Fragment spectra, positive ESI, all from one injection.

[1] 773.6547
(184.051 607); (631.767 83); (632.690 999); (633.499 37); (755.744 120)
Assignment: Ion formula probably C44H90N2O6P+. A better scan would help confirm this. It comes off at 61.0 min.

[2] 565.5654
(267.268 46) [C18H35O+]; (281.295 490) [C18H37N2+]; (282.279 954) [C18H36NO+]; (299.305 999) [C18H39N2O+]; (309.326 484) [C20H41N2+]; (310.310 947) [C20H40NO+]; (327.336 975) [C20H43N2O+]; (338.341 42) [C22H44NO+]
(547.556 43) [C36H71N2O+ (loss of H2O)]; (565.564 333) [C36H73N2O2+ (precursor)]
Assignment: Tentatively N-[2-(hexadecanoylamino)ethyl]octadecanamide, CCCCCCCCCCCCCCCCCC(=O)NCCNC(=O)CCCCCCCCCCCCCCC or a related isomer (C36H72N2O2, [M+H]+). It comes off at 61.0 min.
Candidates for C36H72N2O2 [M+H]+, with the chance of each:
  N-[2-(hexadecanoylamino)ethyl]octadecanamide, CCCCCCCCCCCCCCCCCC(=O)NCCNC(=O)CCCCCCCCCCCCCCC (42%)
  other (58%)

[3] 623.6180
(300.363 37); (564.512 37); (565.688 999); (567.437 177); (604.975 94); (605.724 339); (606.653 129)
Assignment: Reads as inorganic or metal-containing ion. A better scan would help confirm this. It comes off at 61.1 min.

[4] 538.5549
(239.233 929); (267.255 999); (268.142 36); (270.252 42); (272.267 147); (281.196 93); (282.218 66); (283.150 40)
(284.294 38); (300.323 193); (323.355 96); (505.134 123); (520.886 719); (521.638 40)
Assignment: Ion formula probably C35H72NO2+. Some main peaks are unassigned, so the spectrum may be mixed. It comes off at 61.1 min.

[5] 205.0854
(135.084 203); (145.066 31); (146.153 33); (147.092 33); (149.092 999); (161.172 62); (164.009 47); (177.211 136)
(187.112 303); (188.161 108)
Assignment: Ion formula probably C12H13O3+. Some main peaks are unassigned, so the spectrum may be mixed. It comes off at 61.1 min.

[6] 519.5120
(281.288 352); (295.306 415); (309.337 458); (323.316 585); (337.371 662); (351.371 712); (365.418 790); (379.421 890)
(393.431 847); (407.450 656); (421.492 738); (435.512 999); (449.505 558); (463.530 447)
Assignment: Ion formula probably C35H67O2+. A better scan would help confirm this. Some main peaks are unassigned, so the spectrum may be mixed. It comes off at 61.3 min.

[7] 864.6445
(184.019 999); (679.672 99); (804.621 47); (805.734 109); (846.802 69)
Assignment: Ion formula probably C50H91NO8P+. A better scan would help confirm this. Some main peaks are unassigned, so the spectrum may be mixed. It comes off at 61.4 min.

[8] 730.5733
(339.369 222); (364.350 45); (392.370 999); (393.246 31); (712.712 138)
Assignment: Ion formula probably C41H81NO7P+. A better scan would help confirm this. Some main peaks are unassigned, so the spectrum may be mixed. It comes off at 61.4 min.

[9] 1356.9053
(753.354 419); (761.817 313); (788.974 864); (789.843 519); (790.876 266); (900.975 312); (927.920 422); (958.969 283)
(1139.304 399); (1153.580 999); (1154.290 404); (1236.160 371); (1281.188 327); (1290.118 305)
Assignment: Ion formula probably C68H130N3O23+. This ion alone may not settle the call. Some main peaks are unassigned, so the spectrum may be mixed. It comes off at 61.5 min.

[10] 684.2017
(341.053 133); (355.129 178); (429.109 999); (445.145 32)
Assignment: Reads as siloxane background ion. A better scan would help confirm this. It comes off at 61.5 min.

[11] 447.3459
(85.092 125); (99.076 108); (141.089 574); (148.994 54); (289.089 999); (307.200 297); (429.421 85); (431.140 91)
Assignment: Ion formula probably C28H47O4+. Some main peaks are unassigned, so the spectrum may be mixed. It comes off at 61.5 min.

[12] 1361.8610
(388.121 13); (730.237 7); (996.730 142); (997.733 25); (1158.781 53) [C60H113NNaO18+]; (1159.783 12); (1361.862 999) [C68H126N2NaO23+ (precursor)]
Assignment: Ion C68H126N2NaO23+, likely [M+Na]+ of C68H126N2O23; structure open. It comes off at 61.5 min.
Candidates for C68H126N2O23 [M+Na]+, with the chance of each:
  Gb4Cer d18:1/24:0, CCCCCCCCCCCCCC=CC(O)C(COC1OC(CO)C(OC2OC(CO)C(OC3OC(CO)C(O)C(OC4OC(CO)C(O)C(O)C4NC(C)=O)C3O)C(O)C2O)C(O)C1O)NC(=O)CCCCCCCCCCCCCCCCCCCCCCC (12%)
  other (88%)

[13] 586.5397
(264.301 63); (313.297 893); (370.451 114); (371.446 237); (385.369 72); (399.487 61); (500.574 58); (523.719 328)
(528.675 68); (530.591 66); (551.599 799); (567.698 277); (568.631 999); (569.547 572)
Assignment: Ion formula probably C35H72NO5+. A better scan would help confirm this. It comes off at 61.6 min.

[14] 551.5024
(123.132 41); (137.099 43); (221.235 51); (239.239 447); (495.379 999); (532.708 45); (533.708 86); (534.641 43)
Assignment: Ion formula C35H67O4+; adduct and structure open. A better scan would help confirm this. It comes off at 61.6 min.

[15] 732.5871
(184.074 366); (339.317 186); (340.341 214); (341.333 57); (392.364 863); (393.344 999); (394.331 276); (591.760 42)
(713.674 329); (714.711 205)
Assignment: Ion formula C41H83NO7P+; adduct and structure open. A better scan would help confirm this. Some main peaks are unassigned, so the spectrum may be mixed. It comes off at 61.6 min.

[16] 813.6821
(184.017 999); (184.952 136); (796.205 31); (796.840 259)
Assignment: Ion formula probably C47H94N2O6P+. A better scan would help confirm this. It comes off at 61.7 min.

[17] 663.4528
(439.202 121) [C26H32O4P+]; (495.264 999) [C30H40O4P+]; (551.327 856) [C34H48O4P+]; (607.389 393) [C38H56O4P+ (loss of C4H8)]; (663.452 100) [C42H64O4P+ (precursor)]
Assignment: Likely Tris(2,4-di-tert-butylphenyl)phosphate, CC(C)(C)c1ccc(OP(=O)(Oc2ccc(C(C)(C)C)cc2C(C)(C)C)Oc2ccc(C(C)(C)C)cc2C(C)(C)C)c(C(C)(C)C)c1 or a close isomer (C42H63O4P, [M+H]+). It comes off at 61.7 min.
Candidates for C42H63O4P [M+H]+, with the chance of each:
  Tris(2,4-di-tert-butylphenyl)phosphate, CC(C)(C)c1ccc(OP(=O)(Oc2ccc(C(C)(C)C)cc2C(C)(C)C)Oc2ccc(C(C)(C)C)cc2C(C)(C)C)c(C(C)(C)C)c1 (40%)
  tris(3,5-ditert-butylphenyl) phosphate, CC(C)(C)c1cc(OP(=O)(Oc2cc(C(C)(C)C)cc(C(C)(C)C)c2)Oc2cc(C(C)(C)C)cc(C(C)(C)C)c2)cc(C(C)(C)C)c1 (4%)
  other (56%)

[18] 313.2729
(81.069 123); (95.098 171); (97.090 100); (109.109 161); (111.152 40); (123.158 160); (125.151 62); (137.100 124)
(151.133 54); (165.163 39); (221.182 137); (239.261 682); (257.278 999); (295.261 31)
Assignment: Ion formula probably C19H37O3+. It comes off at 61.7 min.

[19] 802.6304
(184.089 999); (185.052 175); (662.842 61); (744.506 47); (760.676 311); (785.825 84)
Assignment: Ion formula probably C45H89NO8P+. It comes off at 61.7 min.

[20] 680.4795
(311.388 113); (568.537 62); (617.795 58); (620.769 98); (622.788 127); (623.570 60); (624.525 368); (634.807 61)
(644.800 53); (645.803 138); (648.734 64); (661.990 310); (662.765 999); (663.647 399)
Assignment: Ion formula probably C42H67NO4P+. This ion alone may not settle the call. It comes off at 61.8 min.

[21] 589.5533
(93.070 186) [C7H9+]; (95.085 636) [C7H11+]; (97.065 189) [C6H9O+]; (97.101 350) [C7H13+]; (107.085 185) [C8H11+]; (109.101 485) [C8H13+]; (111.117 173) [C8H15+]; (121.101 429) [C9H13+]
(123.116 295) [C9H15+]; (135.116 337) [C10H15+]; (149.132 181) [C11H17+]; (262.252 340); (263.255 237); (307.299 999) [C21H39O+]
Assignment: Ion C39H73O3+, likely [M+H]+ of C39H72O3; structure open. It comes off at 61.8 min.

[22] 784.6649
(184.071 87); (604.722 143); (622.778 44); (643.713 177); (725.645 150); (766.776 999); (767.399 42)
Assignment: Ion formula probably C46H90NO8+. This ion alone may not settle the call. Some main peaks are unassigned, so the spectrum may be mixed. It comes off at 61.9 min.

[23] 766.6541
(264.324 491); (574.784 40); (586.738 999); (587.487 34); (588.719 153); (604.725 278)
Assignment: Ion formula C46H88NO7+; adduct and structure open. A better scan would help confirm this. Some main peaks are unassigned, so the spectrum may be mixed. It comes off at 61.9 min.

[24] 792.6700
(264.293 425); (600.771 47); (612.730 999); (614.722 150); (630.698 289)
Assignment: Ion formula C48H90NO7+; adduct and structure open. A better scan would help confirm this. Some main peaks are unassigned, so the spectrum may be mixed. It comes off at 62.0 min.

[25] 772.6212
(184.028 999) [C8H9O3P+•]; (184.898 33); (504.499 86); (630.870 46); (631.715 680); (712.695 62); (713.659 46); (753.968 30)
(754.766 113)
Assignment: Ion formula probably C44H87NO7P+. A better scan would help confirm this. It comes off at 62.0 min.

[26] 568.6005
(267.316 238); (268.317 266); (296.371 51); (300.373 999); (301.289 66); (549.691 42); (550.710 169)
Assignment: Ion formula probably C37H78NO2+. A better scan would help confirm this. It comes off at 62.0 min.

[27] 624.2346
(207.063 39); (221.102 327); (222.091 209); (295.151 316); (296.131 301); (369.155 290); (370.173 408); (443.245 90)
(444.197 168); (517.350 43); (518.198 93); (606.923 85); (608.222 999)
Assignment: Reads as siloxane background ion. A better scan would help confirm this. It comes off at 62.1 min.

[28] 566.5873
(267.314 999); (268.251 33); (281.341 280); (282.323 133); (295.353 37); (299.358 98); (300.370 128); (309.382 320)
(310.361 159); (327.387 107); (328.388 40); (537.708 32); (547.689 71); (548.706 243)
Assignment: Ion formula probably C37H76NO2+. A better scan would help confirm this. It comes off at 62.1 min.

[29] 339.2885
(81.106 43); (95.094 89); (97.100 52) [C7H13+]; (109.086 75); (111.079 53) [C7H11O+]; (121.095 90); (123.074 51); (135.122 122)
(149.119 101); (165.164 46) [C12H21+]; (247.240 443) [C18H31+ (loss of C3H8O3)]; (265.289 999) [C19H37+ (loss of C2H2O3)]; (283.343 92); (321.284 126)
Assignment: Ion formula probably C21H39O3+. It comes off at 62.1 min.
Candidates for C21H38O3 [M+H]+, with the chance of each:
  Glycidyl oleate, CCCCCCCCC=CCCCCCCCC(=O)OCC1CO1 (7%)
  3-hexadecylidene-4-hydroxy-5-methyloxolan-2-one, CCCCCCCCCCCCCCCC=C1C(=O)OC(C)C1O (4%)
  other (89%)

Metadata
Organism or sample type: Homo sapiens
MS platform: LTQ Orbitrap Velos
Method: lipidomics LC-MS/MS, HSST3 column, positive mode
Material: primary lung fibroblasts
Time: 36 h
Treatment: icMERS-CoV infection
Title: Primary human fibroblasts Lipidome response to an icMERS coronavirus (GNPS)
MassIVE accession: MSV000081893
